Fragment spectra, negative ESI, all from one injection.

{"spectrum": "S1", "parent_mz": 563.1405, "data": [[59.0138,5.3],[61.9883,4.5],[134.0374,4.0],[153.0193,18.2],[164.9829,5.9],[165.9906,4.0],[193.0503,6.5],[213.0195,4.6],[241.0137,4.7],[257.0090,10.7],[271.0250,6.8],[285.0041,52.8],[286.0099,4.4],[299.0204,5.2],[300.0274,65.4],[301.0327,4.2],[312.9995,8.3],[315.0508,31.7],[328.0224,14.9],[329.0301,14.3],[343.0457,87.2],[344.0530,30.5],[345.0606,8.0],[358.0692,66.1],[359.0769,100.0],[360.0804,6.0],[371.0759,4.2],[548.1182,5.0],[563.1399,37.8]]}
Likely formula C26H28O14 ([M-H]-, ion C26H27O14-). Collision energy 27.5.
Annotated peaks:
- 563.1399 C26H27O14- (precursor)
- 358.0692 C18H14O8-•
- 343.0457 C17H11O8-
- 329.0301 C16H9O8-
- 315.0508 C16H11O7-
- 300.0274 C15H8O7-•
- 193.0503 C10H9O4-
- 153.0193 C7H5O4-
- 59.0138 C2H3O2-

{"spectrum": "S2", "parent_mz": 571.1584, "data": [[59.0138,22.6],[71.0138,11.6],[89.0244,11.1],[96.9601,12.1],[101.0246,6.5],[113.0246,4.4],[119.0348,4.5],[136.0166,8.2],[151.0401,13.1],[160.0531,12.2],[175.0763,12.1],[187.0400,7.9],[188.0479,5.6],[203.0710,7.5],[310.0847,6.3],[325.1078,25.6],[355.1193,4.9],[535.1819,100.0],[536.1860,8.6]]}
Tentative composition C26H32ClO12-. Collision energy 27.5.
Annotated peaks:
- 535.1819 C26H31O12-
- 355.1193 C20H19O6-
- 203.0710 C12H11O3-
- 187.0400 C11H7O3-
- 175.0763 C11H11O2-
- 160.0531 C10H8O2-•
- 151.0401 C8H7O3-
- 119.0348 C4H7O4-
- 113.0246 C5H5O3-
- 101.0246 C4H5O3-
- 89.0244 C3H5O3-
- 71.0138 C3H3O2-
- 59.0138 C2H3O2-

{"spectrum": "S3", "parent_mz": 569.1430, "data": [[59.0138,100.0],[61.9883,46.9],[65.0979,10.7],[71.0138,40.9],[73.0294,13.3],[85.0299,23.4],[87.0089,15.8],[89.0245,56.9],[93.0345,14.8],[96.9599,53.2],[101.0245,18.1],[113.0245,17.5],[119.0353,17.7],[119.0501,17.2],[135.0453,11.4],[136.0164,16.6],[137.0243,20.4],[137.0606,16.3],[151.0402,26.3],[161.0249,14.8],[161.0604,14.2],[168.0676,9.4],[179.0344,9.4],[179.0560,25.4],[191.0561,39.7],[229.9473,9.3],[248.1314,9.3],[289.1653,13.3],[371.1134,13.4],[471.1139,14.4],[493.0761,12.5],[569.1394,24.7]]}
Tentative composition C26H30ClO12-. Collision energy 27.5.
Annotated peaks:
- 569.1394 C26H30ClO12- (precursor)
- 191.0561 C7H11O6-
- 179.0560 C6H11O6-
- 161.0604 C10H9O2-
- 161.0249 C9H5O3-
- 151.0402 C8H7O3-
- 137.0606 C8H9O2-
- 137.0243 C7H5O3-
- 136.0164 C7H4O3-•
- 135.0453 C8H7O2-
- 119.0501 C8H7O-
- 119.0353 C4H7O4-
- 113.0245 C5H5O3-
- 101.0245 C4H5O3-
- 93.0345 C6H5O-
- 89.0245 C3H5O3-
- 87.0089 C3H3O3-
- 85.0299 C4H5O2-
- 73.0294 C3H5O2-
- 71.0138 C3H3O2-
- 59.0138 C2H3O2-

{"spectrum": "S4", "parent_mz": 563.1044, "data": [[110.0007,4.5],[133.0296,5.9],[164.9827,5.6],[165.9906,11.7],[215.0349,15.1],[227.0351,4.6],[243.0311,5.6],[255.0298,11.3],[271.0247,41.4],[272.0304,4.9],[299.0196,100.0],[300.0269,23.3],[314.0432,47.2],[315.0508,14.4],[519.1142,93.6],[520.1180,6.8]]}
Likely Isorhamnetin 3-(6''-malonylglucoside), COc1cc(-c2oc3cc(O)cc(O)c3c(=O)c2OC2OC(COC(=O)CC(=O)O)C(O)C(O)C2O)ccc1O or a close isomer (C25H24O15, [M-H]-). Class: Flavonoids. Collision energy 27.5.
Structure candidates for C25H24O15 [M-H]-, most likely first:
- Isorhamnetin 3-(6''-malonylglucoside), COc1cc(-c2oc3cc(O)cc(O)c3c(=O)c2OC2OC(COC(=O)CC(=O)O)C(O)C(O)C2O)ccc1O, p=30%
- something else, p=70%
Annotated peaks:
- 519.1142 C24H23O13-
- 315.0508 C16H11O7-
- 314.0432 C16H10O7-•
- 243.0311 C13H7O5-
- 227.0351 C13H7O4-
- 215.0349 C12H7O4-
- 133.0296 C8H5O2-

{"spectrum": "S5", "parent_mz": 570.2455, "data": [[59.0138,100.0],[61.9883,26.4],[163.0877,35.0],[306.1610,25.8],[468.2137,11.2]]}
Candidate ion formulas, none certain: C29H36N3O9- (score 0.26, explains 100%). Fragments with one fitting formula: 59.0138 C2H3O2-. Collision energy 27.5.

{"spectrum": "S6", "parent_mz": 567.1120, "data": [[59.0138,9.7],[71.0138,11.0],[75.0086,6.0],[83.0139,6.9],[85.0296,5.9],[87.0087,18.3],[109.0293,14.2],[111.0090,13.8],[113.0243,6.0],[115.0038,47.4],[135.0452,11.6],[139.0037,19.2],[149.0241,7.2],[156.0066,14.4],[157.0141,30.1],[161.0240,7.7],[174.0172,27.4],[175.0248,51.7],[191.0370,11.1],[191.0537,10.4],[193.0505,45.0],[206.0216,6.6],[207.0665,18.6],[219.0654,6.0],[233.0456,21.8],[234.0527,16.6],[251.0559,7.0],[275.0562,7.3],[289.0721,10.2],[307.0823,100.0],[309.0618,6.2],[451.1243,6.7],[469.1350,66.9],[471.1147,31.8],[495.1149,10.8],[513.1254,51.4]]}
Neutral losses: H3PO4 to 469.1350. Fragments with one fitting formula: 115.0038 C4H3O4-, 113.0243 C5H5O3-, 111.0090 C5H3O3-, 87.0087 C3H3O3-, 85.0296 C4H5O2-, 83.0139 C4H3O2-, 75.0086 C2H3O3-, 71.0138 C3H3O2-, 59.0138 C2H3O2-. Collision energy 27.5.

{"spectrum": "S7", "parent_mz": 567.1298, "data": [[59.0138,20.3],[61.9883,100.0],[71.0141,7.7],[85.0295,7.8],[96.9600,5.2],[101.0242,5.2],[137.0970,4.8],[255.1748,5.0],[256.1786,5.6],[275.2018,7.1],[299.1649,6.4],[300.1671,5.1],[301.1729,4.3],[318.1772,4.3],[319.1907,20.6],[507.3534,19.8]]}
Fragments with one fitting formula: 101.0242 C4H5O3-, 85.0295 C4H5O2-, 71.0141 C3H3O2-, 59.0138 C2H3O2-. Collision energy 27.5.

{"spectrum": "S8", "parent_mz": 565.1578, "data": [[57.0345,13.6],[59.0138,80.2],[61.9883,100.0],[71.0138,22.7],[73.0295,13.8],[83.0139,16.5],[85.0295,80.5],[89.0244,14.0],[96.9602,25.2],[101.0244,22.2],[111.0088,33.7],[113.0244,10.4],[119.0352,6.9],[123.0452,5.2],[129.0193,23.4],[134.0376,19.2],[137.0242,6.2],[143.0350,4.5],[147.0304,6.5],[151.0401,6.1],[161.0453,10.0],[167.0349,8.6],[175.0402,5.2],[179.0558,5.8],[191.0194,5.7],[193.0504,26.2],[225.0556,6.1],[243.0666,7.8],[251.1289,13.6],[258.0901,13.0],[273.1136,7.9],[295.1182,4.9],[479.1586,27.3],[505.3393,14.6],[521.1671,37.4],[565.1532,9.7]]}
Candidate ion formulas, none certain: C27H25N4O10- (score 0.15, explains 86%). Neutral losses: C3H2O3 to 479.1586. Fragments with one fitting formula: 147.0304 C5H7O5-, 123.0452 C7H7O2-, 119.0352 C4H7O4-, 113.0244 C5H5O3-, 111.0088 C5H3O3-, 101.0244 C4H5O3-, 89.0244 C3H5O3-, 85.0295 C4H5O2-, 83.0139 C4H3O2-, 73.0295 C3H5O2-, 71.0138 C3H3O2-, 59.0138 C2H3O2-, 57.0345 C3H5O-. Collision energy 27.5.

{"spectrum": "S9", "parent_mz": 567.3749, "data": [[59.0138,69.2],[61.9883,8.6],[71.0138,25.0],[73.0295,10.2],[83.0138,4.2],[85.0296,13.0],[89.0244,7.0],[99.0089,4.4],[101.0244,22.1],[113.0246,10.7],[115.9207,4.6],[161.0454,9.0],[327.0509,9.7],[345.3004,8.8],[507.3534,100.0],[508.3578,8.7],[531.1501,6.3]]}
Tentative composition C28H55O11-. Collision energy 27.5.
Annotated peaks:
- 507.3534 C26H51O9-
- 161.0454 C6H9O5-
- 113.0246 C5H5O3-
- 101.0244 C4H5O3-
- 99.0089 C4H3O3-
- 89.0244 C3H5O3-
- 85.0296 C4H5O2-
- 83.0138 C4H3O2-
- 73.0295 C3H5O2-
- 71.0138 C3H3O2-
- 59.0138 C2H3O2-

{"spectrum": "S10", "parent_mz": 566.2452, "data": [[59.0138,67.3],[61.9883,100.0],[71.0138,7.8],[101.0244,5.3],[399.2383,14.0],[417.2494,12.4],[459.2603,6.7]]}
Tentative composition C24H40NO14-. Collision energy 27.5.
Annotated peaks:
- 459.2603 C23H39O9-
- 417.2494 C21H37O8-
- 101.0244 C4H5O3-
- 71.0138 C3H3O2-
- 59.0138 C2H3O2-

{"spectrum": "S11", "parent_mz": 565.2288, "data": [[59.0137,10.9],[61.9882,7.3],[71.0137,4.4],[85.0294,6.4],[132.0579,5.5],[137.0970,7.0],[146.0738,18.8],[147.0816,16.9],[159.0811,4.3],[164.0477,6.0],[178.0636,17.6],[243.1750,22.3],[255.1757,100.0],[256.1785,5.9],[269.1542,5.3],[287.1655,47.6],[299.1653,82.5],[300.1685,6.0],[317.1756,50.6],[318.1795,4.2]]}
Tentative composition C28H37O12-. Collision energy 27.5.
Annotated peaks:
- 317.1756 C19H25O4-
- 299.1653 C19H23O3-
- 287.1655 C18H23O3-
- 255.1757 C18H23O-
- 178.0636 C10H10O3-•
- 159.0811 C11H11O-
- 147.0816 C10H11O-
- 146.0738 C10H10O-•
- 137.0970 C9H13O-
- 85.0294 C4H5O2-
- 71.0137 C3H3O2-
- 59.0137 C2H3O2-

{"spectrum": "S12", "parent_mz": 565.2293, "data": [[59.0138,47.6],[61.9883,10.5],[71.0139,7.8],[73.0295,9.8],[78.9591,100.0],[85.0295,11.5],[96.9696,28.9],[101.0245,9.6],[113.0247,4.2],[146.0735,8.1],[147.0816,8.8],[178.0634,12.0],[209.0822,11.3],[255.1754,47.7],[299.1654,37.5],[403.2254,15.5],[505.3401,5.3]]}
Tentative composition C28H37O12-. Collision energy 27.5.
Annotated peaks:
- 299.1654 C19H23O3-
- 255.1754 C18H23O-
- 209.0822 C11H13O4-
- 178.0634 C10H10O3-•
- 147.0816 C10H11O-
- 113.0247 C5H5O3-
- 101.0245 C4H5O3-
- 85.0295 C4H5O2-
- 73.0295 C3H5O2-
- 71.0139 C3H3O2-
- 59.0138 C2H3O2-

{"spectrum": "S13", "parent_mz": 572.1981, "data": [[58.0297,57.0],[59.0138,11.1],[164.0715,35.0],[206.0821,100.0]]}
Fragments with one fitting formula: 59.0138 C2H3O2-, 58.0297 C2H4NO-. Collision energy 27.5.

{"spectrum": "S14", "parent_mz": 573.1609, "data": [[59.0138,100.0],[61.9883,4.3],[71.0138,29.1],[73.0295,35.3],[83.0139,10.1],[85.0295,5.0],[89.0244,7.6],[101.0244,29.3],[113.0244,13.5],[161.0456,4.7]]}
Candidate ion formulas, none certain: C28H29O13- (score 0.74, explains 91%); C20H33N2O15S- (score 0.10, explains 97%). If right, neutral C28H30O13, [M-H]-. If C28H29O13-: fragments: 161.0456 C6H9O5-, 113.0244 C5H5O3-, 101.0244 C4H5O3-, 89.0244 C3H5O3-, 85.0295 C4H5O2-, 83.0139 C4H3O2-, 73.0295 C3H5O2-, 71.0138 C3H3O2-, 59.0138 C2H3O2-. Collision energy 27.5.

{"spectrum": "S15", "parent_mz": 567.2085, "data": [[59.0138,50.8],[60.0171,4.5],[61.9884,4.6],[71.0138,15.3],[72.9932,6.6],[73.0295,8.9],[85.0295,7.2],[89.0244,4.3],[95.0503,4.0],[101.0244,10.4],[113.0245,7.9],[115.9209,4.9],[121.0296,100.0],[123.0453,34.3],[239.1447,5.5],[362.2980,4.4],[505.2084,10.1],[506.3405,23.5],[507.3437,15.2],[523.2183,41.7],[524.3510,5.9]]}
Likely formula C27H36O13 ([M-H]-, ion C27H35O13-). Collision energy 27.5.
Annotated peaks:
- 523.2183 C26H35O11-
- 505.2084 C26H33O10-
- 239.1447 C17H19O-
- 123.0453 C7H7O2-
- 121.0296 C7H5O2-
- 113.0245 C5H5O3-
- 101.0244 C4H5O3-
- 95.0503 C6H7O-
- 89.0244 C3H5O3-
- 85.0295 C4H5O2-
- 73.0295 C3H5O2-
- 72.9932 C2HO3-
- 71.0138 C3H3O2-
- 59.0138 C2H3O2-

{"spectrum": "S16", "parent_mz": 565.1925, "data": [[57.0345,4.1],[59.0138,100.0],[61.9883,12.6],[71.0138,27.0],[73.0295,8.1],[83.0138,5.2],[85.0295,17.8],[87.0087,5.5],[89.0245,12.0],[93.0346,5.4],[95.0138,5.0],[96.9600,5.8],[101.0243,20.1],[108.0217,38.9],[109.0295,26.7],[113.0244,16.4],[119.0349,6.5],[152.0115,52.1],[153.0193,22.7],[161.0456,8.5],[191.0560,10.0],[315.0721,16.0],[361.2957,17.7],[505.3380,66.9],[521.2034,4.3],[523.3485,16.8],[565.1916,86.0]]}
Tentative composition C27H33O13-. Collision energy 27.5.
Annotated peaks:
- 565.1916 C27H33O13- (precursor)
- 521.2034 C26H33O11-
- 315.0721 C13H15O9-
- 191.0560 C7H11O6-
- 161.0456 C6H9O5-
- 153.0193 C7H5O4-
- 152.0115 C7H4O4-•
- 119.0349 C4H7O4-
- 113.0244 C5H5O3-
- 109.0295 C6H5O2-
- 108.0217 C6H4O2-•
- 101.0243 C4H5O3-
- 95.0138 C5H3O2-
- 93.0346 C6H5O-
- 89.0245 C3H5O3-
- 87.0087 C3H3O3-
- 85.0295 C4H5O2-
- 83.0138 C4H3O2-
- 73.0295 C3H5O2-
- 71.0138 C3H3O2-
- 59.0138 C2H3O2-
- 57.0345 C3H5O-

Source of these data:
Organism listed for the study: Zanthoxylum armatum
Acquired on: Q Exactive
Project: Reference metabolome of Zanthoxylum armatum, several tissues, redundant spectra removed
